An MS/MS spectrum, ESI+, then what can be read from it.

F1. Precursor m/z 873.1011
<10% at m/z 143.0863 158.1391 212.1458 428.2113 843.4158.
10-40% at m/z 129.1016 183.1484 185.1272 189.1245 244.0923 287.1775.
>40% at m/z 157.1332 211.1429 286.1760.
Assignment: Fragments with one fitting formula: 143.0863 C11H11+. It comes off at 3.7 min.

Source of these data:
Species: Homo sapiens
Instrument: maXis
Method: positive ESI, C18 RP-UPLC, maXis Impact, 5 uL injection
Material: breast milk
Clinical group: healthy
Extract: methanol-water (4:1)
